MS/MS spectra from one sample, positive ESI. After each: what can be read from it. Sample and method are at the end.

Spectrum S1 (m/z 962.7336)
(101.0964 103) = C6H13O+
(115.0756 50) = C6H11O2+
(115.1119 662) = C7H15O+
(116.1153 50)
(117.0911 403) = C6H13O2+
(173.1535 1000) = C10H21O2+
(174.1569 110)
(175.1326 78) = C9H19O3+
(231.1951 101) = C13H27O3+
(233.1745 39)
ID: Tentative composition C49H104NO16+. Estimated probability 0.50. Retention time: 361 s.
Structure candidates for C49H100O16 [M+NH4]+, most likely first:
  13% CCCCOCC(C)OCC(C)OCC(C)OCC(C)OCC(C)OCC(C)OCC(C)OCC(C)OCC(C)OCC(C)OCC(C)OCC(C)OCC(C)OCC(C)OCC(C)O (in silico)
  87% not listed

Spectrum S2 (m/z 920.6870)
(83.0860 47) = C6H11+
(85.1017 164) = C6H13+
(87.0445 176) = C4H7O2+
(89.0602 1000) = C4H9O2+
(97.1015 61) = C7H13+
(117.0912 132) = C6H13O2+
(131.0703 48) = C6H11O3+
(133.0859 537)
(177.1120 193) = C8H17O4+
(313.3092 41) = C20H41O2+
ID: [M+NH4]+ of C46H94O16; a weak lead is CCCCCCCCCCCCCCCCOCCOCCOCCOCCOCCOCCOCCOCCOCCOCCOCCOCCOCCOCCOCCO or something close to it. Likely class: Organooxygen compounds. Estimated probability 0.51. Retention time: 358 s.
Structure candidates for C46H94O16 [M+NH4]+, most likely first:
  37% CCCCCCCCCCCCCCCCOCCOCCOCCOCCOCCOCCOCCOCCOCCOCCOCCOCCOCCOCCOCCO
  63% not listed

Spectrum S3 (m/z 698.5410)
(89.0601 153) = C4H9O2+
(133.0858 96)
(311.2938 1000) = C20H39O2+
(312.2971 240)
ID: Likely CCCCCCCCCCCCCCCCCC(=O)OCCOCCOCCOCCOCCOCCOCCOCCOCCO or a close isomer (C36H72O11, [M+NH4]+). Estimated probability 0.74. Retention time: 362 s.
Structure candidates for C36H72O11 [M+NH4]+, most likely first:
  74% CCCCCCCCCCCCCCCCCC(=O)OCCOCCOCCOCCOCCOCCOCCOCCOCCO
  26% not listed

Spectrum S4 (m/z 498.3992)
(85.1017 169) = C6H13+
(89.0602 1000) = C4H9O2+
(90.0634 53)
(133.0859 600)
(134.0891 45)
(177.1119 191) = C8H17O4+
(243.2316 44) = C15H31O2+
(327.2007 148) = C14H31O8+ (C11H25N lost)
(481.3723 115) = C25H53O8+ (NH3 lost)
(482.3762 43)
ID: [M+NH4]+ of C25H52O8; a weak lead is CCCCCCCCCCCOCCOCCOCCOCCOCCOCCOCCO or something close to it. Estimated probability 0.56. Retention time: 362 s.
Structure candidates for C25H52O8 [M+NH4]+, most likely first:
  56% CCCCCCCCCCCOCCOCCOCCOCCOCCOCCOCCO
  44% not listed

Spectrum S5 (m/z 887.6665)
(101.0964 127) = C6H13O+
(115.0755 69) = C6H11O2+
(115.1119 652) = C7H15O+
(116.1153 52)
(117.0911 522) = C6H13O2+
(173.1535 1000) = C10H21O2+
(174.1569 117)
(175.1327 76) = C9H19O3+
(231.1951 65) = C13H27O3+
(447.3463 84) = C28H47O4+
ID: Tentative composition C46H95O15+. Another ion of the same compound would help confirm this. Estimated probability 0.69. Retention time: 355 s.

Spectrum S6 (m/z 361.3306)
(85.1017 177) = C6H13+
(87.0445 109) = C4H7O2+
(89.0602 1000)
(90.0635 56)
(107.0706 62) = C4H11O3+
(131.0703 72) = C6H11O3+
(133.0859 202)
(149.0232 283)
(151.0963 378) = C6H15O4+
(152.0997 35)
ID: [M+H]+ of C21H44O4; a weak lead is 2-[2-(2-pentadecoxyethoxy)ethoxy]ethanol, CCCCCCCCCCCCCCCOCCOCCOCCO or something close to it. Likely class: Organooxygen compounds. Estimated probability 0.53. Retention time: 355 s.
Structure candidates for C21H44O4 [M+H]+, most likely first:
  53% 2-[2-(2-pentadecoxyethoxy)ethoxy]ethanol, CCCCCCCCCCCCCCCOCCOCCOCCO
  47% not listed

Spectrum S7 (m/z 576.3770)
(85.1017 163) = C6H13+
(89.0601 1000) = C4H9O2+
(133.0859 567)
(177.1119 188) = C8H17O4+
(283.1746 161) = C12H27O7+
(285.2782 75) = C18H37O2+
(311.2938 110) = C20H39O2+
(479.3937 485) = C26H55O7+ (H3NO3S lost)
(480.3970 176)
(496.4201 62)
ID: [M+NH4]+ of C26H54O10S; a weak lead is CCCCCCCCCCCCCCOCCOCCOCCOCCOCCOCCOS(=O)(=O)O or something close to it. Likely class: Organic sulfuric acids and derivatives. Estimated probability 0.54. Retention time: 359 s.
Structure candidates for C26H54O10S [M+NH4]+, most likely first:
  54% CCCCCCCCCCCCCCOCCOCCOCCOCCOCCOCCOS(=O)(=O)O
  46% not listed

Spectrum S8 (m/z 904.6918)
(101.0964 107) = C6H13O+
(115.0755 49) = C6H11O2+
(115.1119 648) = C7H15O+
(116.1153 49)
(117.0911 401) = C6H13O2+
(173.1535 1000) = C10H21O2+
(174.1569 112)
(175.1326 84) = C9H19O3+
(231.1952 117) = C13H27O3+
(233.1743 39)
ID: Tentative composition C46H98NO15+. Likely class: Organooxygen compounds. Estimated probability 0.66. Retention time: 355 s.
Structure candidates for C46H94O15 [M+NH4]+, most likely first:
  43% CCCCOCC(C)OCC(C)OCC(C)OCC(C)OCC(C)OCC(C)OCC(C)OCC(C)OCC(C)OCC(C)OCC(C)OCC(C)OCC(C)OCC(C)O
  9% CCCCOC(C)COC(C)COC(C)COC(C)COC(C)COC(C)COC(C)COC(C)COC(C)COC(C)COC(C)COC(C)COC(C)COC(C)CO
  48% not listed

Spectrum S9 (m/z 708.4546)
(85.1016 159) = C6H13+
(89.0601 1000) = C4H9O2+
(117.0911 84) = C6H13O2+
(133.0858 605)
(177.1119 226) = C8H17O4+
(285.2782 95) = C18H37O2+
(611.4719 243) = C32H67O10+ (H3NO3S lost)
(612.4813 127)
(628.4984 221)
(629.5017 94)
ID: Ion C32H70NO13S+, likely [M+NH4]+ of C32H66O13S; structure open. Likely class: Organic sulfuric acids and derivatives. Estimated probability 0.86. Retention time: 363 s.
Structure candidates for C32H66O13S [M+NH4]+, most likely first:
  50% CCCCCCCCCCCCCCOCCOCCOCCOCCOCCOCCOCCOCCOCCOS(=O)(=O)O
  50% not listed

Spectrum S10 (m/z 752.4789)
(85.1017 164) = C6H13+
(87.0445 95) = C4H7O2+
(89.0602 1000) = C4H9O2+
(117.0911 119) = C6H13O2+
(133.0859 579)
(177.1119 201) = C8H17O4+
(655.4981 160) = C34H71O11+ (H3NO3S lost)
(656.5266 271)
(672.5245 195)
(673.5286 92)
ID: [M+NH4]+ of C34H70O14S; a weak lead is CCCCCCCCCCCCCCOCCOCCOCCOCCOCCOCCOCCOCCOCCOCCOS(=O)(=O)O or something close to it. Estimated probability 0.55. Retention time: 364 s.
Structure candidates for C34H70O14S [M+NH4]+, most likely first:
  55% CCCCCCCCCCCCCCOCCOCCOCCOCCOCCOCCOCCOCCOCCOCCOS(=O)(=O)O
  45% not listed

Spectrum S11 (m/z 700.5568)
(83.0860 43) = C6H11+
(85.1017 167) = C6H13+
(87.0445 92) = C4H7O2+
(89.0601 1000) = C4H9O2+
(90.0634 43)
(97.1015 62) = C7H13+
(117.0911 90) = C6H13O2+
(133.0859 573)
(177.1119 197) = C8H17O4+
(313.3093 44) = C20H41O2+
ID: [M+NH4]+ of C36H74O11; a weak lead is CCCCCCCCCCCCCCCCOCCOCCOCCOCCOCCOCCOCCOCCOCCOCCO or something close to it. Estimated probability 0.51. Retention time: 357 s.
Structure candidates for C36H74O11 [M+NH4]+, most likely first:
  51% CCCCCCCCCCCCCCCCOCCOCCOCCOCCOCCOCCOCCOCCOCCOCCO
  49% not listed

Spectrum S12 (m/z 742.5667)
(89.0601 179) = C4H9O2+
(133.0858 117)
(177.1119 31)
(311.2938 1000) = C20H39O2+
(312.2970 242)
ID: [M+NH4]+ of C38H76O12; a weak lead is CCCCCCCCCCCCCCCCCC(=O)OCCOCCOCCOCCOCCOCCOCCOCCOCCOCCO or something close to it. Likely class: Fatty Acyls. Estimated probability 0.69. Retention time: 362 s.
Structure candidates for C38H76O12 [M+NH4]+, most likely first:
  69% CCCCCCCCCCCCCCCCCC(=O)OCCOCCOCCOCCOCCOCCOCCOCCOCCOCCO
  31% not listed

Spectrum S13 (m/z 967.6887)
(87.0444 7) = C4H7O2+
(89.0601 29) = C4H9O2+
(115.1120 10) = C7H15O+
(117.0910 10) = C6H13O2+
(133.0860 18)
(173.1536 12) = C10H21O2+
(174.1590 6)
(177.1144 6)
(311.2942 11) = C20H39O2+
(967.6884 1000) = precursor
ID: Tentative composition C49H100NaO16+. Another ion of the same compound would help confirm this. Estimated probability 0.69. Retention time: 363 s.

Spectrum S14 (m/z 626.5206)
(85.1017 365) = C6H13+
(87.0445 223) = C4H7O2+
(89.0602 1000)
(97.1015 121) = C7H13+
(101.0600 598) = C5H9O2+
(117.0912 211) = C6H13O2+
(133.0859 477)
(177.1119 175)
(283.2626 127) = C18H35O2+
(546.4058 142)
ID: Ion C33H72NO9+, likely [M+NH4]+ of C33H68O9; structure open. Likely class: Organooxygen compounds. This scan alone may not settle the call. Estimated probability 0.92. Retention time: 360 s.

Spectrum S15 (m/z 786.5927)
(89.0601 188) = C4H9O2+
(133.0858 119)
(177.1119 35)
(311.2938 1000) = C20H39O2+
(312.2970 232)
ID: [M+NH4]+ of C40H80O13; a weak lead is CCCCCCCCCCCCCCCCCC(=O)OCCOCCOCCOCCOCCOCCOCCOCCOCCOCCOCCO or something close to it. Likely class: Fatty Acyls. Estimated probability 0.68. Retention time: 362 s.
Structure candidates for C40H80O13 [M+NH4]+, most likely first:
  68% CCCCCCCCCCCCCCCCCC(=O)OCCOCCOCCOCCOCCOCCOCCOCCOCCOCCOCCO
  32% not listed

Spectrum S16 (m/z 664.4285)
(85.1016 162) = C6H13+
(89.0601 1000) = C4H9O2+
(117.0911 95) = C6H13O2+
(133.0858 608)
(177.1119 209) = C8H17O4+
(285.2782 97) = C18H37O2+
(371.2269 86) = C16H35O9+
(567.4457 321) = C30H63O9+ (H3NO3S lost)
(568.4492 130)
(584.4721 188)
ID: [M+NH4]+ of C30H62O12S; a weak lead is CCCCCCCCCCCCCCOCCOCCOCCOCCOCCOCCOCCOCCOS(=O)(=O)O or something close to it. Estimated probability 0.69. Retention time: 363 s.
Structure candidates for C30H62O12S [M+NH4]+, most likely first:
  69% CCCCCCCCCCCCCCOCCOCCOCCOCCOCCOCCOCCOCCOS(=O)(=O)O
  31% not listed

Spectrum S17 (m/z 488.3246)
(85.1016 152) = C6H13+
(89.0601 1000) = C4H9O2+
(107.0705 68) = C4H11O3+
(133.0858 469)
(151.0963 65) = C6H15O4+
(177.1119 124) = C8H17O4+
(195.1225 459) = C8H19O5+
(196.1258 48)
(391.3412 849) = C22H47O5+ (H3NO3S lost)
(392.3444 252)
ID: Likely CCCCCCCCCCCCCCOCCOCCOCCOCCOS(=O)(=O)O or a close isomer (C22H46O8S, [M+NH4]+). Estimated probability 0.74. Retention time: 355 s.
Structure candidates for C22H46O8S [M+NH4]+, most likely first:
  74% CCCCCCCCCCCCCCOCCOCCOCCOCCOS(=O)(=O)O
  26% not listed

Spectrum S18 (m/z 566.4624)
(89.0601 170)
(133.0858 102)
(177.1118 37)
(311.2939 1000) = C20H39O2+
(312.2971 261)
ID: Likely CCCCCCCCCCCCCCCCCC(=O)OCCOCCOCCOCCOCCOCCO or a close isomer (C30H60O8, [M+NH4]+). Estimated probability 0.71. Retention time: 364 s.
Structure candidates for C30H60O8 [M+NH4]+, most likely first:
  71% CCCCCCCCCCCCCCCCCC(=O)OCCOCCOCCOCCOCCOCCO
  29% not listed

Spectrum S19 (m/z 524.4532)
(85.1017 177) = C6H13+
(87.0445 42) = C4H7O2+
(89.0601 1000)
(90.0634 45)
(97.1015 45) = C7H13+
(117.0911 44) = C6H13O2+
(133.0858 580)
(177.1119 170)
(283.1746 201) = C12H27O7+
(507.4248 83) = C28H59O7+ (NH3 lost)
ID: [M+NH4]+ of C28H58O7; a weak lead is CCCCCCCCCCCCCCCCOCCOCCOCCOCCOCCOCCO or something close to it. Likely class: Organooxygen compounds. Estimated probability 0.57. Retention time: 359 s.
Structure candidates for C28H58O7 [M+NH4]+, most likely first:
  57% CCCCCCCCCCCCCCCCOCCOCCOCCOCCOCCOCCO
  43% not listed

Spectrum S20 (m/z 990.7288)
(87.0445 282) = C4H7O2+
(89.0601 90) = C4H9O2+
(101.0964 104) = C6H13O+
(115.1119 694) = C7H15O+
(117.0911 389) = C6H13O2+
(173.1534 1000) = C10H21O2+
(174.1568 116)
(175.1326 63) = C9H19O3+
(231.1951 95) = C13H27O3+
(447.3460 106) = C28H47O4+
ID: Tentative composition C50H104NO17+. Another ion of the same compound would help confirm this. Estimated probability 0.55. Retention time: 367 s.

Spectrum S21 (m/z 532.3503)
(85.1017 156) = C6H13+
(89.0601 1000) = C4H9O2+
(133.0859 607)
(134.0892 46)
(151.0964 44) = C6H15O4+
(177.1119 132) = C8H17O4+
(239.1486 265) = C10H23O6+
(285.2784 61) = C18H37O2+
(435.3675 781) = C24H51O6+ (H3NO3S lost)
(436.3708 249)
ID: [M+NH4]+ of C24H50O9S; a weak lead is CCCCCCCCCCCCCCOCCOCCOCCOCCOCCOS(=O)(=O)O or something close to it. Likely class: Organic sulfuric acids and derivatives. Estimated probability 0.59. Retention time: 357 s.
Structure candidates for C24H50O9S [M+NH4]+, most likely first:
  59% CCCCCCCCCCCCCCOCCOCCOCCOCCOCCOS(=O)(=O)O
  41% not listed

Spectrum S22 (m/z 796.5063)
(85.1016 149) = C6H13+
(87.0445 110) = C4H7O2+
(89.0601 1000) = C4H9O2+
(117.0911 119) = C6H13O2+
(133.0858 612)
(177.1119 210) = C8H17O4+
(699.5241 101) = C36H75O12+ (H3NO3S lost)
(700.5542 297)
(716.5502 145)
(717.5541 79)
ID: [M+NH4]+ of C36H74O15S; a weak lead is CCCCCCCCCCCCCCOCCOCCOCCOCCOCCOCCOCCOCCOCCOCCOCCOS(=O)(=O)O or something close to it. Estimated probability 0.55. Retention time: 365 s.
Structure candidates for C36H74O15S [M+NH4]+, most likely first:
  55% CCCCCCCCCCCCCCOCCOCCOCCOCCOCCOCCOCCOCCOCCOCCOCCOS(=O)(=O)O
  45% not listed

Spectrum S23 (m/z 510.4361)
(85.1017 176) = C6H13+
(89.0602 1000)
(90.0634 47)
(97.1015 49) = C7H13+
(133.0859 558)
(177.1120 180)
(283.1746 174) = C12H27O7+
(299.2940 51)
(493.4091 152) = C27H57O7+ (NH3 lost)
(494.4124 64)
ID: [M+NH4]+ of C27H56O7; a weak lead is CCCCCCCCCCCCCCCOCCOCCOCCOCCOCCOCCO or something close to it. Estimated probability 0.51. Retention time: 356 s.
Structure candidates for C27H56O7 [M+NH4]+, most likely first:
  51% CCCCCCCCCCCCCCCOCCOCCOCCOCCOCCOCCO
  49% not listed

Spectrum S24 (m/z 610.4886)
(89.0601 148)
(133.0858 95)
(311.2937 1000) = C20H39O2+
(312.2970 255)
ID: [M+NH4]+ of C32H64O9; a weak lead is CCCCCCCCCCCCCCCCCC(=O)OCCOCCOCCOCCOCCOCCOCCO or something close to it. Likely class: Fatty Acyls. Estimated probability 0.57. Retention time: 363 s.
Structure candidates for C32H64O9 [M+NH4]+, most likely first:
  57% CCCCCCCCCCCCCCCCCC(=O)OCCOCCOCCOCCOCCOCCOCCO
  43% not listed

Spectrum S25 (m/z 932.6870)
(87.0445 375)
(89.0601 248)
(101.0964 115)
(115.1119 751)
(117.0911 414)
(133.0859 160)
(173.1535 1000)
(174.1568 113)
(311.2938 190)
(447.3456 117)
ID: Small ions: 117.0911 C6H13O2+, 115.1119 C7H15O+, 101.0964 C6H13O+, 89.0601 C4H9O2+, 87.0445 C4H7O2+. Possible markers: 89.0601 (polyethylene glycol unit). No confident formula. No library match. Retention time: 363 s.

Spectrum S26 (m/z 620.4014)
(85.1016 171) = C6H13+
(89.0601 1000) = C4H9O2+
(133.0858 619)
(177.1118 204) = C8H17O4+
(285.2782 88) = C18H37O2+
(327.2006 134) = C14H31O8+
(329.3042 65) = C20H41O3+
(523.4198 450) = C28H59O8+ (H3NO3S lost)
(524.4231 168)
(540.4461 146)
ID: Likely CCCCCCCCCCCCCCOCCOCCOCCOCCOCCOCCOCCOS(=O)(=O)O or a close isomer (C28H58O11S, [M+NH4]+). Likely class: Organic sulfuric acids and derivatives. Estimated probability 0.71. Retention time: 362 s.
Structure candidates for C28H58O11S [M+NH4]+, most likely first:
  71% CCCCCCCCCCCCCCOCCOCCOCCOCCOCCOCCOCCOS(=O)(=O)O
  29% not listed

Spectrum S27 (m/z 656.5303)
(83.0861 48) = C6H11+
(85.1017 175) = C6H13+
(87.0445 74) = C4H7O2+
(89.0602 1000)
(97.1015 71) = C7H13+
(117.0911 118) = C6H13O2+
(133.0859 573)
(177.1119 200)
(313.3093 52) = C20H41O2+
(639.5034 58) = C34H71O10+ (NH3 lost)
ID: [M+NH4]+ of C34H70O10; a weak lead is CCCCCCCCCCCCCCCCOCCOCCOCCOCCOCCOCCOCCOCCOCCO or something close to it. Likely class: Organooxygen compounds. Estimated probability 0.58. Retention time: 359 s.
Structure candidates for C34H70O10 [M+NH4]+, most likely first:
  58% CCCCCCCCCCCCCCCCOCCOCCOCCOCCOCCOCCOCCOCCOCCO
  42% not listed

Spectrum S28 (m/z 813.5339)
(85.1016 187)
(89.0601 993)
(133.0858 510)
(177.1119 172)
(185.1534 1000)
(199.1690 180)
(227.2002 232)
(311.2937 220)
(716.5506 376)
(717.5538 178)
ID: Small ions: 89.0601 C4H9O2+, 85.1016 C6H13+. Possible markers: 89.0601 (polyethylene glycol unit). No confident formula. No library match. Retention time: 365 s.

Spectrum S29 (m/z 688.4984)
(97.1015 325) = C7H13+
(125.0961 515) = C8H13O+
(189.1118 535) = C9H17O4+
(227.1274 1000) = C12H19O4+
(228.1307 132)
(397.2215 488)
(415.2319 320) = C21H35O8+
(483.3672 406) = C28H51O6+
(484.3705 137)
(653.4609 221) = C37H65O9+ (H2O + NH3 lost)
ID: Tentative composition C37H70NO10+. Retention time: 358 s.

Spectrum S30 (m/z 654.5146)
(89.0601 138)
(133.0858 85)
(311.2938 1000) = C20H39O2+
(312.2971 254)
ID: Likely CCCCCCCCCCCCCCCCCC(=O)OCCOCCOCCOCCOCCOCCOCCOCCO or a close isomer (C34H68O10, [M+NH4]+). Likely class: Fatty Acyls. Estimated probability 0.74. Retention time: 363 s.
Structure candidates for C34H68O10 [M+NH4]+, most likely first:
  74% CCCCCCCCCCCCCCCCCC(=O)OCCOCCOCCOCCOCCOCCOCCOCCO
  26% not listed

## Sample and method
Source given for the study: environmental samples
MS platform: Q Exactive
Run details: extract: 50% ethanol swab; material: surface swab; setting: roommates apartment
Study: MS Human Habitat Group 4
Tags: Room, floor, furniture, environment
